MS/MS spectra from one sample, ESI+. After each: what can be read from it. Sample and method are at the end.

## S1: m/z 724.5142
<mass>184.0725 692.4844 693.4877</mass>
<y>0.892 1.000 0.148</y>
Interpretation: Tentative formulas, best first: C44H70NO7+, score 0.36. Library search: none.

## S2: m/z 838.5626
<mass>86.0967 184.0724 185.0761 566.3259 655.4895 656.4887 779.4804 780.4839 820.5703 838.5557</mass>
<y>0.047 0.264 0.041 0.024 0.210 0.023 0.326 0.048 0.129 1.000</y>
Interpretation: Ion formula probably C46H81NO10P+.

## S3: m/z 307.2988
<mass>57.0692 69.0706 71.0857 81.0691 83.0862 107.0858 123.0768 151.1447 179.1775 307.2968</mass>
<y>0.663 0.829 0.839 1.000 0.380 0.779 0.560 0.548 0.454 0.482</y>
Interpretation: Ion formula probably C21H39O+.
Peak assignments: 57.0692 = C4H9+; 69.0706 = C5H9+; 71.0857 = C5H11+; 81.0691 = C6H9+; 83.0862 = C6H11+; 107.0858 = C8H11+; 307.2968 = C21H39O+ (precursor)

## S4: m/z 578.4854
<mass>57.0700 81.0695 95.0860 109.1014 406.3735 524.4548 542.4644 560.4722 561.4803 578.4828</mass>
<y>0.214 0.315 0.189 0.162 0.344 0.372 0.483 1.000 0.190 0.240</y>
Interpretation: Precursor loses 2 H2O to 542.4644, 3 H2O to 524.4548. Low-mass fragments fit 109.1014 C8H13+, 95.0860 C7H11+, 81.0695 C6H9+, 57.0700 C4H9+. No confident formula. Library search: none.

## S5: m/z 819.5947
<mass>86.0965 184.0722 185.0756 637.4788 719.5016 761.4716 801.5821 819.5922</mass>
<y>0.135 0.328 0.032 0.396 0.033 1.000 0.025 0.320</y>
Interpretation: Ion formula probably C44H85NO10P+. The selected precursor is its M+1 isotope peak.

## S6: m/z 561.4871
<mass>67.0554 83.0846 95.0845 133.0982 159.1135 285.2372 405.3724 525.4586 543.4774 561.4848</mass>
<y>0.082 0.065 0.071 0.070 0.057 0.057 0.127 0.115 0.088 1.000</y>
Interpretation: The ion is C36H65O4+.

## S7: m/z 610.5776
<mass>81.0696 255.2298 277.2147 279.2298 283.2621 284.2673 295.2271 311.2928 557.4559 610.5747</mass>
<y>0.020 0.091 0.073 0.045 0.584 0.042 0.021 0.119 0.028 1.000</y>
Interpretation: Ion formula probably C38H76NO4+.
Peak assignments: 277.2147 = C18H29O2+; 283.2621 = C18H35O2+; 311.2928 = C20H39O2+; 610.5747 = C38H76NO4+ (precursor)
Candidates for C38H76NO4 [M]+, with the chance of each: bis(2-hexadecanoyloxyethyl)-dimethylazanium, CCCCCCCCCCCCCCCC(=O)OCC[N+](C)(C)CCOC(=O)CCCCCCCCCCCCCCC: 0.36; none of these: 0.64

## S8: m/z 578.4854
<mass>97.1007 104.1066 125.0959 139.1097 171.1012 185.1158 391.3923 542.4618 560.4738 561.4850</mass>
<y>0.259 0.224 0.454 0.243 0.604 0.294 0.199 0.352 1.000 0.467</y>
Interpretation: Precursor loses H2O to 560.4738. Low-mass fragments fit 171.1012 C9H15O3+, 125.0959 C8H13O+, 104.1066 C5H14NO+, 97.1007 C7H13+. No confident formula. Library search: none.

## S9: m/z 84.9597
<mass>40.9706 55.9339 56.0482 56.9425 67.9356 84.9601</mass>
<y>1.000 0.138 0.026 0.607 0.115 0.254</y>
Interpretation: Likely inorganic or metal-containing ion.

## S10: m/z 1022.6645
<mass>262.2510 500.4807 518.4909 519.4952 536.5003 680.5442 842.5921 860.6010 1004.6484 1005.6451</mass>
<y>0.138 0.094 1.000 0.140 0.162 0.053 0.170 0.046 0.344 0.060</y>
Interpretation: Tentatively CCCCCCCCCC=CCCC=CC(O)C(COC1OC(CO)C(OC2OC(CO)C(OC3OC(CO)C(O)C(O)C3O)C(O)C2O)C(O)C1O)NC(=O)CCCCCCCCCCCCCCC or a related isomer (C52H95NO18, [M+H]+). Class: Sphingolipids.
Peak assignments: 500.4807 = C34H62NO+; 518.4909 = C34H64NO2+; 680.5442 = C40H74NO7+; 1004.6484 = C52H94NO17+ (H2O lost)
Candidates for C52H95NO18 [M+H]+, with the chance of each: CCCCCCCCCC=CCCC=CC(O)C(COC1OC(CO)C(OC2OC(CO)C(OC3OC(CO)C(O)C(O)C3O)C(O)C2O)C(O)C1O)NC(=O)CCCCCCCCCCCCCCC: 0.31; CCCCCCCCCCCCCCCCCCCCCCCC=CCCC=CC(O)C(COC1OC(CO)C(OC2OC(CO)C(OC3OC(CO)C(O)C(O)C3O)C(O)C2O)C(O)C1O)NC(C)=O: 0.05; CCCCCCCCCCCCCCCCCCCCCCC=CCCC=CC(O)C(COC1OC(CO)C(OC2OC(CO)C(OC3OC(CO)C(O)C(O)C3O)C(O)C2O)C(O)C1O)NC(=O)CC: 0.04; none of these: 0.60

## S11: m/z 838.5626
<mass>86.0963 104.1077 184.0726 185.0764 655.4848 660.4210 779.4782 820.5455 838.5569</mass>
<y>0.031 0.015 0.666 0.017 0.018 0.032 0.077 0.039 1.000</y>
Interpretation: Likely formula C46H80NO10P ([M+H]+, ion C46H81NO10P+). Class: Glycerophospholipids.
Peak assignments: 86.0963 = C5H12N+; 184.0726 = C5H15NO4P+; 660.4210 = C34H63NO9P+ (C12H18O lost); 820.5455 = C46H79NO9P+ (H2O lost); 838.5569 = C46H81NO10P+ (precursor)

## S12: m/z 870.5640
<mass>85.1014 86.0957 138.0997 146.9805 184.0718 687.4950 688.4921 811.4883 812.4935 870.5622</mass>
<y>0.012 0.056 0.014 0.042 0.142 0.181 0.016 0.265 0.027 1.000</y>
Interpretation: Precursor loses C3H9N to 811.4883. Low-mass fragments fit 86.0957 C5H12N+. No confident formula. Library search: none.

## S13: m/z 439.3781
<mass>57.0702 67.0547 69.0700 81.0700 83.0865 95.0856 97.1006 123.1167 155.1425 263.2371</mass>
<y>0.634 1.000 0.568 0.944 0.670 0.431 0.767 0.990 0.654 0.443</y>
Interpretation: Tentative formulas, best first: C27H51O4+, score 0.73. If right, neutral C27H50O4, [M+H]+. If C27H51O4+: main product ions: 263.2371 C18H31O+, 155.1425 C10H19O+, 123.1167 C9H15+, 97.1006 C7H13+, 95.0856 C7H11+, 81.0700 C6H9+, 69.0700 C5H9+, 67.0547 C5H7+, 57.0702 C4H9+. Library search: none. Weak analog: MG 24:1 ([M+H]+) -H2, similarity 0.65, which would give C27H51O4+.

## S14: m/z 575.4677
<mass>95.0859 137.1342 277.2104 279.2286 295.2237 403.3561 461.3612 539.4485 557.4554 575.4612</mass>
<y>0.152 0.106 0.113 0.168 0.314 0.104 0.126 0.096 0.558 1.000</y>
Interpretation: Precursor loses H2O to 557.4554. Low-mass fragments fit 95.0859 C7H11+. No confident formula. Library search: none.

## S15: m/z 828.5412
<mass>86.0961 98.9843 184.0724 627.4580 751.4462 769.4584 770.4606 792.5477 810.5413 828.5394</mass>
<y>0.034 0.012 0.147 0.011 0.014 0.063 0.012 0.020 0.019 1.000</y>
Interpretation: Ion formula probably C44H79NO11P+.
Peak assignments: 86.0961 = C5H12N+; 98.9843 = H4O4P+; 184.0724 = C5H15NO4P+; 828.5394 = C44H79NO11P+ (precursor)
Candidates for C44H78NO11P [M+H]+, with the chance of each: CCCCCC=CCC1C(=CC2OC2CCCC(=O)OC(COC(=O)CCCCCCCCCCCCCCC)COP(=O)([O-])OCC[N+](C)(C)C)C(=O)CC1O: 0.41; none of these: 0.59

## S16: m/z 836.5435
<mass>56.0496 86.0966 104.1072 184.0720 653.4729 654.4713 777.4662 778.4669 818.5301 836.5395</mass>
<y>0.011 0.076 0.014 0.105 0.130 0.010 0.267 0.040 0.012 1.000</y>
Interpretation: Low-mass fragments fit 104.1072 C5H14NO+, 86.0966 C5H12N+. No confident formula. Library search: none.

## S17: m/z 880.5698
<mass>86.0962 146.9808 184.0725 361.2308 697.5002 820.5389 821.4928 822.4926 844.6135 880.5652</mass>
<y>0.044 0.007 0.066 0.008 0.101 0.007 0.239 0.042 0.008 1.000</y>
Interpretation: Ion formula probably C48H83NO11P+. Class: Glycerophospholipids.
Peak assignments: 86.0962 = C5H12N+; 184.0725 = C5H15NO4P+; 821.4928 = C45H74O11P+ (C3H9N lost); 822.4926 = C44H73NO11P+ (C4H10 lost); 880.5652 = C48H83NO11P+ (precursor)

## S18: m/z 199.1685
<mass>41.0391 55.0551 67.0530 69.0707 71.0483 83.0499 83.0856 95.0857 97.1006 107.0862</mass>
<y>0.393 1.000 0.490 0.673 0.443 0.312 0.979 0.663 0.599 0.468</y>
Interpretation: Likely formula C12H22O2 ([M+H]+, ion C12H23O2+).
Peak assignments: 41.0391 = C3H5+ (C9H18O2 lost); 55.0551 = C4H7+ (C8H16O2 lost); 69.0707 = C5H9+ (C7H14O2 lost); 71.0483 = C4H7O+ (C8H16O lost); 83.0499 = C5H7O+ (C7H16O lost); 83.0856 = C6H11+ (C6H12O2 lost); 95.0857 = C7H11+ (C5H12O2 lost); 97.1006 = C7H13+ (C5H10O2 lost); 107.0862 = C8H11+ (C4H12O2 lost)

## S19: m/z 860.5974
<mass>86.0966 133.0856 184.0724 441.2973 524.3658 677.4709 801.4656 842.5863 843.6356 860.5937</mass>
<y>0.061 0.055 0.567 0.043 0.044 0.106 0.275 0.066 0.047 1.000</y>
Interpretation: Precursor loses H2O to 842.5863. Low-mass fragments fit 133.0856 C6H13O3+, 86.0966 C5H12N+. No confident formula. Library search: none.

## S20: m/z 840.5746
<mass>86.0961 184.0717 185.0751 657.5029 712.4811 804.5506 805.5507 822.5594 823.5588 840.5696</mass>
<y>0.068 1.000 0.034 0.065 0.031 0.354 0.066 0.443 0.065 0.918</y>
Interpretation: Tentatively the lipid PS 40:4 (C46H82NO10P, [M+H]+). This spectrum alone may not be enough to confirm it.
Peak assignments: 86.0961 = C5H12N+; 184.0717 = C9H12O4+•; 657.5029 = C34H74O9P+ (C12H9NO lost); 804.5506 = C46H79NO8P+ (2 H2O lost); 822.5594 = C46H81NO9P+ (H2O lost); 840.5696 = C46H83NO10P+ (precursor)

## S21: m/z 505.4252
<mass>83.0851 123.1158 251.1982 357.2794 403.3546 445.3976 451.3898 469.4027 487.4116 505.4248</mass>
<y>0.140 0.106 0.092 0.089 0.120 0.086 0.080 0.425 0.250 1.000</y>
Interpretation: Precursor loses 2 H2O to 469.4027. Low-mass fragments fit 83.0851 C6H11+. No confident formula. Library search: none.

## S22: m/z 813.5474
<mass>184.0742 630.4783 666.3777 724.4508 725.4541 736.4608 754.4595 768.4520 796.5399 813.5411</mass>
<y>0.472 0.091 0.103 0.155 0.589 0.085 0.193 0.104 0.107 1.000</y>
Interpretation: No confident formula. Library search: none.

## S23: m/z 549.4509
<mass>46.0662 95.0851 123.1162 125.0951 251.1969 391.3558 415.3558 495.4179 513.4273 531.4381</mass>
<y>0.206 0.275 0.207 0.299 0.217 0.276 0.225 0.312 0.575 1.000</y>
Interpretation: The ion is C34H61O5+. A better scan would help confirm this.
Peak assignments: 95.0851 = C7H11+; 123.1162 = C9H15+; 125.0951 = C8H13O+; 391.3558 = C26H47O2+ (C8H14O3 lost); 415.3558 = C28H47O2+ (C6H14O3 lost); 495.4179 = C34H55O2+ (3 H2O lost); 513.4273 = C34H57O3+ (2 H2O lost); 531.4381 = C34H59O4+ (H2O lost)

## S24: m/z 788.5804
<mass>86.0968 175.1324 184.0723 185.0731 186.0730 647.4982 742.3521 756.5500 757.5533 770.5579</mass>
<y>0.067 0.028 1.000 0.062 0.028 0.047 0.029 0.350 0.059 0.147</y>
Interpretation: Ion formula probably C43H83NO9P+.
Peak assignments: 86.0968 = C5H12N+; 184.0723 = C5H15NO4P+; 647.4982 = C36H72O7P+ (C7H11NO2 lost); 756.5500 = C42H79NO8P+ (CH4O lost)

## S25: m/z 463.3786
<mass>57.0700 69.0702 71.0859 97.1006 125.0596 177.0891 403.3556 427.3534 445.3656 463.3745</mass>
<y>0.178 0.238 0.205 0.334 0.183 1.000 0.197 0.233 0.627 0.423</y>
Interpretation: Likely formula C29H50O4 ([M+H]+, ion C29H51O4+).
Peak assignments: 57.0700 = C4H9+; 69.0702 = C5H9+; 71.0859 = C5H11+; 97.1006 = C7H13+; 125.0596 = C7H9O2+; 403.3556 = C27H47O2+ (C2H4O2 lost); 445.3656 = C29H49O3+ (H2O lost); 463.3745 = C29H51O4+ (precursor)
Candidates for C29H50O4 [M+H]+, with the chance of each: CC1=C(C)C(=O)C2(CCC(C)(O)CCCC(C)CCCC(C)CCCC(C)C)OC2(C)C1=O: 0.12; Alpha-Tocospiro A, CC(=O)C1(O)C(C)=C(C)C(=O)C12CCC(C)(CCCC(C)CCCC(C)CCCC(C)C)O2: 0.08; CC1=C(CCC(C)(O)CCCC(C)CCCC(C)CCCC(C)C)C(=O)C2(C)OC2(C)C1=O: 0.08; CC(=O)C12OC(C)(CCCC(C)CCCC(C)CCCC(C)C)CCC1(O)C(=O)C(C)=C2C: 0.06; CC1=C(C)C(=O)C2(CCC(C)(CCCC(C)CCCC(C)CCCC(C)C)O2)C(C)(O)C1=O: 0.04; none of these: 0.62

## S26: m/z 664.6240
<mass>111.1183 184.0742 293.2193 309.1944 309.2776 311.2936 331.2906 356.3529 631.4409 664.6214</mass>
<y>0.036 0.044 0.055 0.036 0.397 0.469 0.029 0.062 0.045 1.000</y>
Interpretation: Tentative formulas, best first: C42H82NO4+, score 0.74. If C42H82NO4+: fragment formulas: 356.3529 C22H46NO2+, 311.2936 C20H39O2+, 309.2776 C20H37O2+. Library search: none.

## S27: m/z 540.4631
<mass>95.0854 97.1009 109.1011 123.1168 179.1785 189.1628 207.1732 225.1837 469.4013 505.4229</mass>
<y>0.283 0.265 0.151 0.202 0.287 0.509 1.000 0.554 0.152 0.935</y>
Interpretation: Tentative formulas, best first: C32H62NO5+, score 0.63. If right, neutral C32H58O5, [M+NH4]+. If C32H62NO5+: main product ions: 505.4229 C32H57O4+, 469.4013 C32H53O2+, 225.1837 C14H25O2+, 207.1732 C14H23O+, 189.1628 C14H21+, 179.1785 C13H23+, 123.1168 C9H15+, 109.1011 C8H13+, 97.1009 C7H13+, 95.0854 C7H11+. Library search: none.

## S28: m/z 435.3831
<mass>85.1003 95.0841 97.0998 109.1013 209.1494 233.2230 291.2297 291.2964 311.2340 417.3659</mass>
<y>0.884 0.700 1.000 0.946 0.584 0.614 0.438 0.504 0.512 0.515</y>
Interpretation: Ion formula probably C28H51O3+.

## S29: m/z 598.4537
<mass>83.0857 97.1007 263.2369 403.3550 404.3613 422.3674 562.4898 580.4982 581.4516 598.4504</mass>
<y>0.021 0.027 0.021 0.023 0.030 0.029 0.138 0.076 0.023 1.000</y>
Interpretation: Low-mass fragments fit 97.1007 C7H13+, 83.0857 C6H11+. No confident formula. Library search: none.

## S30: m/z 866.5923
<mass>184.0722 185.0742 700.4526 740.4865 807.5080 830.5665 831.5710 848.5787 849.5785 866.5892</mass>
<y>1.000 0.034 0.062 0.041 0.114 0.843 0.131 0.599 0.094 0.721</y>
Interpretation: Likely formula C48H84NO10P ([M+H]+, ion C48H85NO10P+). Class: Glycerophospholipids.
Peak assignments: 184.0722 = C5H15NO4P+; 700.4526 = C37H67NO9P+ (C11H18O lost); 740.4865 = C40H71NO9P+ (C8H14O lost); 830.5665 = C48H81NO8P+ (2 H2O lost); 848.5787 = C48H83NO9P+ (H2O lost); 866.5892 = C48H85NO10P+ (precursor)

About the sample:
Species: Homo sapiens
MS platform: 6545 Q-TOF LC/MS
Study: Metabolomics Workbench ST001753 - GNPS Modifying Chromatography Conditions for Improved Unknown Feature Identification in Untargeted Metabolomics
Keywords: GNPS
